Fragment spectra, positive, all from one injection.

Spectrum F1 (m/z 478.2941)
337.287,"100" <C18H42O3P+>|460.296,"3"
Tentative composition C23H45NO7P+. A better scan would help confirm this. Retention time: 37.1 min. Collision energy 35.

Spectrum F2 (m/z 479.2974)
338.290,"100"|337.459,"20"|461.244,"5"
Tentative composition C23H45NO7P+. The selected precursor is its M+1 isotope peak. Retention time: 37.1 min. Collision energy 35.

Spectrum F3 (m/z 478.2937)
337.274,"100" <C21H37O3+>|460.270,"3"
Tentative composition C23H45NO7P+. Retention time: 37.2 min. Collision energy 35.

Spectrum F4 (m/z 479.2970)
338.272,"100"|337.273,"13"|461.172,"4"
A weak lead: LPE 18:2, C23H44NO7P, [M+H]+. The selected precursor is its M+1 isotope peak. Retention time: 37.2 min. Collision energy 35.

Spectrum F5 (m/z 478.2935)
337.239,"100" <C20H33O4+>|460.211,"4"
Tentative composition C23H45NO7P+. A better scan would help confirm this. Retention time: 37.2 min. Collision energy 35.

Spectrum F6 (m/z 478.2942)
337.288,"100" <C18H42O3P+>|460.139,"3"
Tentative composition C23H45NO7P+. A better scan would help confirm this. Retention time: 37.2 min. Collision energy 35.

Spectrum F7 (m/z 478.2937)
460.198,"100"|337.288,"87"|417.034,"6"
Tentative composition C23H45NO7P+. A better scan would help confirm this. Much of the strong signal is not assigned to this ion. Retention time: 37.8 min. Collision energy 35.

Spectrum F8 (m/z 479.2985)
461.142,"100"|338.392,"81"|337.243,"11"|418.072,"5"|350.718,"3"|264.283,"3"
Tentative composition C23H45NO7P+. The selected precursor is its M+1 isotope peak. Retention time: 37.8 min. Collision energy 35.

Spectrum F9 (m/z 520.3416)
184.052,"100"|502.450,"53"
Ion C26H51NO7P+, likely [M+H]+ of C26H50NO7P; structure open. A better scan would help confirm this. Retention time: 38.6 min. Collision energy 35.

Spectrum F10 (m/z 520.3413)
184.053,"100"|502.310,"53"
Ion C26H51NO7P+, likely [M+H]+ of C26H50NO7P; structure open. A better scan would help confirm this. Retention time: 38.7 min. Collision energy 35.

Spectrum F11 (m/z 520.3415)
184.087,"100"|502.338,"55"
Ion C26H51NO7P+, likely [M+H]+ of C26H50NO7P; structure open. A better scan would help confirm this. Retention time: 38.7 min. Collision energy 35.

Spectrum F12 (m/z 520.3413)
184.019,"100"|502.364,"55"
Tentative composition C26H51NO7P+. A better scan would help confirm this. Much of the strong signal is not assigned to this ion. Retention time: 38.7 min. Collision energy 35.

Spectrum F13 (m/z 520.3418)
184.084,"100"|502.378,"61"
Tentative composition C26H51NO7P+. A better scan would help confirm this. Much of the strong signal is not assigned to this ion. Retention time: 38.8 min. Collision energy 35.

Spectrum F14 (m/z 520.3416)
184.077,"100" <C12H10NO+>|502.327,"53" <C26H49NO6P+>
Tentative composition C26H51NO7P+. Retention time: 38.8 min. Collision energy 35.

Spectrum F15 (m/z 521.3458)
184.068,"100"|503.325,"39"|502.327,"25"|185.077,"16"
Tentative composition C26H51NO7P+. The selected precursor is its M+1 isotope peak. Retention time: 38.8 min. Collision energy 35.

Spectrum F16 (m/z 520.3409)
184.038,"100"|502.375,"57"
A weak lead: LPC 18:2, C26H50NO7P, [M+H]+. A better scan would help confirm this. Retention time: 38.8 min. Collision energy 35.

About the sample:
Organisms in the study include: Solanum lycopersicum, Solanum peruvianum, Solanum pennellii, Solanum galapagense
Acquired on: LTQ-FT (Thermo Fisher Scientific)
Run details: cultivar: LA1408; tissue: fruit; organism: Solanum galapagense
Title: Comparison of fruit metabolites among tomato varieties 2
